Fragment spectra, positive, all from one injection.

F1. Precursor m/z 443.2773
strong (>30%): 103.075 [C5H11O2+] 105.034 [C7H5O+] 163.075 [C10H11O2+] 164.079 201.052 [C10H10NaO3+]
medium (5-30%): 95.086 [C7H11+] 106.037 107.086 [C8H11+] 109.101 [C8H13+] 119.086 [C9H11+] 131.107 [C7H15O2+] 317.172 [C17H26NaO4+] 385.180 443.280 [precursor]
-> Best ion formula, uncertain: C25H40NaO5+. Another ion of the same compound would help confirm this. tR 10.3 min.

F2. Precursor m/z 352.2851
strong (>30%): 85.101 [C6H13+] 89.060 133.086 195.123 335.280 352.283 [precursor]
medium (5-30%): 81.070 [C6H9+] 105.034 [C7H5O+] 109.101 [C8H13+] 151.096 177.112 239.164 [C14H23O3+] 289.217 [C19H29O2+] 307.264 [C20H35O2+]
-> Best ion formula, uncertain: C21H38NO3+. tR 10.3 min.

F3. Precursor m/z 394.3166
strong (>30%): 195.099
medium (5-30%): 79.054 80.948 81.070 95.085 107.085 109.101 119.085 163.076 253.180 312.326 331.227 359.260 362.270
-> Small ions: 119.085 C9H11+, 109.101 C8H13+, 107.085 C8H11+, 95.085 C7H11+, 81.070 C6H9+, 79.054 C6H7+. No confident formula. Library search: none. tR 10.3 min.

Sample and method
Source given for the study: environmental samples
Mass spectrometer: Q Exactive
Study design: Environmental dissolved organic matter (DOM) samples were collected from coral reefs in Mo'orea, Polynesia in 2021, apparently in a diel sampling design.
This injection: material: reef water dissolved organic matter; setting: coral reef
Study: Moorea2021 Diel PearlJam Recharge
